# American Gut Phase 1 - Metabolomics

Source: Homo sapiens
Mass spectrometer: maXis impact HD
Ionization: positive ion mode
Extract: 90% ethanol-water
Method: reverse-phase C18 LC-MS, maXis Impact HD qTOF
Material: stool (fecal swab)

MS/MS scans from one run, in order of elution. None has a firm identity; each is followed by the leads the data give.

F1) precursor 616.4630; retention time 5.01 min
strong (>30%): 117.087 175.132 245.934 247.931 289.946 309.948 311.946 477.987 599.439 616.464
Best ion formula, uncertain: C30H66NO11+. This scan alone may not settle the call. Much of the strong signal is not assigned to this ion.

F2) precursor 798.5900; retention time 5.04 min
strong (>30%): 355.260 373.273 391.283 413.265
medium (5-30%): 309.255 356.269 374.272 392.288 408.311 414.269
Best ion formula, uncertain: C48H80NO8+. Another ion of the same compound would help confirm this. Estimated probability 0.76.
Fragment ions: 309.255 C23H33+; 355.260 C24H35O2+; 391.283 C24H39O4+; 408.311 C24H42NO4+; 413.265 C26H37O4+

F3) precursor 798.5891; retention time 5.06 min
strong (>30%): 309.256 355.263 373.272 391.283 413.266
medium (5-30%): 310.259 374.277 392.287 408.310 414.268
Best ion formula, uncertain: C48H80NO8+. Another ion of the same compound would help confirm this. Estimated probability 0.78.
Fragment ions: 309.256 C23H33+; 355.263 C24H35O2+; 373.272 C24H37O3+; 391.283 C24H39O4+; 408.310 C24H42NO4+; 413.266 C26H37O4+

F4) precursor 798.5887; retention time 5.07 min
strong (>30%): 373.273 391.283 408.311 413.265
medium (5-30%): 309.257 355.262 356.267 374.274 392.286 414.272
Best ion formula, uncertain: C48H80NO8+. Another ion of the same compound would help confirm this. Estimated probability 0.81.
Fragment ions: 309.257 C23H33+; 355.262 C24H35O2+; 413.265 C26H37O4+

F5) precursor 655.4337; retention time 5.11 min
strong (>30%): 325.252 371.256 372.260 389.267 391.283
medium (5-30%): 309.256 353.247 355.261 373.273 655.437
No formula scored well. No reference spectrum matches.

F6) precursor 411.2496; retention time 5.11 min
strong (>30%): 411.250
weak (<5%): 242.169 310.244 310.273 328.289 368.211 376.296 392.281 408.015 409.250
Best ion formula, uncertain: C24H36NaO4+. This scan alone may not settle the call.

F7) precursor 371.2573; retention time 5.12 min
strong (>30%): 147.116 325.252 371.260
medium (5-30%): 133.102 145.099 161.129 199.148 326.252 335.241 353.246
Losses from the precursor: H2O to 353.246, CH2O2 to 325.252. Fragments with one fitting formula: 147.116 C11H15+. No formula scored well. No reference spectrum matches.

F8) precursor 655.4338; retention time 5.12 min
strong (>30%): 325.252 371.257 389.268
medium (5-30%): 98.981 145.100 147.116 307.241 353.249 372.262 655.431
Fragments with one fitting formula: 147.116 C11H15+, 145.100 C11H13+. Ranked ion formulas (unconfirmed): C36H64O8P+ (score 0.16, explains 95%). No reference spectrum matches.

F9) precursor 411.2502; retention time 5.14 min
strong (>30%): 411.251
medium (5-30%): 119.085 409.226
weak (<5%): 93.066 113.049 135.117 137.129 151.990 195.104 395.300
Best ion formula, uncertain: C24H36NaO4+. This scan alone may not settle the call.

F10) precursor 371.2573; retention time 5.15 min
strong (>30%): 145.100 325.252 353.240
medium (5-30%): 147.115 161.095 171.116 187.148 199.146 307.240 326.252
Losses from the precursor: CH2O2 to 325.252, CH2O2 + H2O to 307.240. Fragments with one fitting formula: 171.116 C13H15+, 147.115 C11H15+, 145.100 C11H13+. No formula scored well. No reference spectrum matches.

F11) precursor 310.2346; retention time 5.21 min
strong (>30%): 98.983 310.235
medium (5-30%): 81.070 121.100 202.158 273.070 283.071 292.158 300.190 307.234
Fragments with one fitting formula: 121.100 C9H13+, 81.070 C6H9+. No formula scored well. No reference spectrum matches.

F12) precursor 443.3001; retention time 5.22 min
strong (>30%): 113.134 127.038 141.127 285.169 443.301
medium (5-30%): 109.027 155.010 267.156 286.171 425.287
Losses from the precursor: H2O to 425.287. No formula scored well. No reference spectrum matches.

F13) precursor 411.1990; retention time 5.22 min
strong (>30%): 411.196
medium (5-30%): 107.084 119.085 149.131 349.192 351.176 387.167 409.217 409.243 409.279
Best ion formula, uncertain: C19H32NaO8+. This scan alone may not settle the call.

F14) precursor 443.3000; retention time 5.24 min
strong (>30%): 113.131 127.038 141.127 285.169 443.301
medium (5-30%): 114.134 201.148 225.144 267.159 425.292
Fragments with one fitting formula: 141.127 C9H17O+, 113.131 C8H17+. Ranked ion formulas (unconfirmed): C25H39N4O3+ (score 0.18, explains 70%). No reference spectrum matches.

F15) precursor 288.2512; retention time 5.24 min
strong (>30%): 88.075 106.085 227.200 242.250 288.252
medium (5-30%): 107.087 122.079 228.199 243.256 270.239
[M+H]+ of C16H33NO3; probably Lauryl diethanolamide, CCCCCCCCCCCC(=O)N(CCO)CCO or a near isomer. Class: Fatty Acyls. Estimated probability 0.79.
Fragment ions: 88.075 C4H10NO+; 106.085 C4H12NO2+; 122.079 C4H12NO3+; 227.200 C14H27O2+ loss of C2H7NO; 270.239 C16H32NO2+ loss of H2O; 288.252 C16H34NO3+ precursor
Candidates for C16H33NO3 [M+H]+, with the chance of each: Lauryl diethanolamide, CCCCCCCCCCCC(=O)N(CCO)CCO, p=0.79; not listed, p=0.21

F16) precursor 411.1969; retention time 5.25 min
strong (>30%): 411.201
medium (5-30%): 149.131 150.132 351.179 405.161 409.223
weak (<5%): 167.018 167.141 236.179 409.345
Fragments with one fitting formula: 149.131 C11H17+. No formula scored well. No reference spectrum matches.

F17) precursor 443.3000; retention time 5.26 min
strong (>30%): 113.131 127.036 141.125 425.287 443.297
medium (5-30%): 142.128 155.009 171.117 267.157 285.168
Losses from the precursor: H2O to 425.287. Fragments with one fitting formula: 171.117 C13H15+, 113.131 C8H17+. No formula scored well. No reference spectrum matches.

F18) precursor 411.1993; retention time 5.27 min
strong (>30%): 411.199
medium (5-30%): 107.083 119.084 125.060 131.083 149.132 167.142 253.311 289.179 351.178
Best ion formula, uncertain: C19H32NaO8+. This scan alone may not settle the call.

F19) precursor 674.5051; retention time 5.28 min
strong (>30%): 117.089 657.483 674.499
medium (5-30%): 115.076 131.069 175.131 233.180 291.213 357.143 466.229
Best ion formula, uncertain: C33H72NO12+. This scan alone may not settle the call.

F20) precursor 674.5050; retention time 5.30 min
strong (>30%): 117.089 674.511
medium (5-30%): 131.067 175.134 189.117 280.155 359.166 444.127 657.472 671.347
Losses from the precursor: NH3 to 657.472. No formula scored well. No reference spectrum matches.

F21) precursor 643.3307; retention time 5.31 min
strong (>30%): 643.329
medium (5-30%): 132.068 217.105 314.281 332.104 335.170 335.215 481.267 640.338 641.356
No formula scored well. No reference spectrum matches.

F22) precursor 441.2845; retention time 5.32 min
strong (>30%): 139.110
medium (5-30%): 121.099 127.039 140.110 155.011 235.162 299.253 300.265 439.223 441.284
Losses from the precursor: C2H8NO4P to 300.265. No formula scored well. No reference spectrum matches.

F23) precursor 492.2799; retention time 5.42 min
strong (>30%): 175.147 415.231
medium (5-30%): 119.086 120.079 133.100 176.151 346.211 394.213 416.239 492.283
Likely formula C23H38O10 ([M+NH4]+, ion C23H42NO10+). This scan alone may not settle the call. Estimated probability 0.87.
Fragment ions: 133.100 C10H13+; 175.147 C13H19+; 415.231 C21H35O8+ loss of C2H7NO2

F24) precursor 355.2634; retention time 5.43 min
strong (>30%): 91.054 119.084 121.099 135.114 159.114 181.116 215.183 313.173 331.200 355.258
Best ion formula, uncertain: C24H35O2+. Possibly formed in the source. Much of the strong signal is not assigned to this ion.

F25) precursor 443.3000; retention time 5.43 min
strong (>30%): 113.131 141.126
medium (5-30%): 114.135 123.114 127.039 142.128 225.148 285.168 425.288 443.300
Fragments with one fitting formula: 113.131 C8H17+. Ranked ion formulas (unconfirmed): C25H39N4O3+ (score 0.22, explains 74%). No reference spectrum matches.

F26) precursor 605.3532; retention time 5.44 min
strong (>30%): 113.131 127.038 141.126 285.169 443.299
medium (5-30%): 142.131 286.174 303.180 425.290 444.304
Best ion formula, uncertain: C30H53O12+. Estimated probability 0.66.
Fragment ions: 113.131 C8H17+; 127.038 C6H7O3+; 141.126 C9H17O+; 285.169 C15H25O5+; 303.180 C15H27O6+; 443.299 C24H43O7+

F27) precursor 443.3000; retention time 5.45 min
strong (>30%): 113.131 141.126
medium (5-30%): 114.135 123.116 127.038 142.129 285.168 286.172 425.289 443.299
Ranked ion formulas (unconfirmed): C24H43O7+ (score 0.81, explains 74%); C25H39N4O3+ (score 0.19, explains 78%). The first would be C24H42O7 as [M+H]+. If C24H43O7+: main product ions: 425.289 C24H41O6+, 285.168 C15H25O5+, 141.126 C9H17O+, 127.038 C6H7O3+, 123.116 C9H15+, 113.131 C8H17+. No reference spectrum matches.

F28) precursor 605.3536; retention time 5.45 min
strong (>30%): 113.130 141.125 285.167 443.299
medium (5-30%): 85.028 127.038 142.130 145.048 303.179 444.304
Best ion formula, uncertain: C30H53O12+. Estimated probability 0.66.
Fragment ions: 85.028 C4H5O2+; 127.038 C6H7O3+; 141.125 C9H17O+; 145.048 C6H9O4+; 285.167 C15H25O5+; 303.179 C15H27O6+; 443.299 C24H43O7+

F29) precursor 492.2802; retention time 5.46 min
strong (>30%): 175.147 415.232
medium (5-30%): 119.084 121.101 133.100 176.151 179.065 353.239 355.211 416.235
Likely formula C23H38O10 ([M+NH4]+, ion C23H42NO10+). Class: Carboxylic acids and derivatives. Estimated probability 0.80.
Fragment ions: 119.084 C9H11+; 121.101 C9H13+; 133.100 C10H13+; 175.147 C13H19+; 415.232 C21H35O8+ loss of C2H7NO2
Candidates for C23H38O10 [M+NH4]+, with the chance of each: (4,6,7,9-tetraacetyloxy-5-propyldecan-2-yl) acetate, CCCC(C(CC(C)OC(C)=O)OC(C)=O)C(OC(C)=O)C(CC(C)OC(C)=O)OC(C)=O, p=0.09; CCCC(CC(CC(CC(CC(C)OC(C)=O)OC(C)=O)OC(C)=O)OC(C)=O)OC(C)=O (in silico), p=0.05; not listed, p=0.86

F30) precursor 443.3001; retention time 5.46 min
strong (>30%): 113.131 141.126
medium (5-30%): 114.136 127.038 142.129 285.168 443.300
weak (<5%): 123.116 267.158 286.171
Ranked ion formulas (unconfirmed): C24H43O7+ (score 0.79, explains 74%); C25H39N4O3+ (score 0.16, explains 80%). The first would be C24H42O7 as [M+H]+. If C24H43O7+: main product ions: 285.168 C15H25O5+, 141.126 C9H17O+, 127.038 C6H7O3+, 123.116 C9H15+, 113.131 C8H17+. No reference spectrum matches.
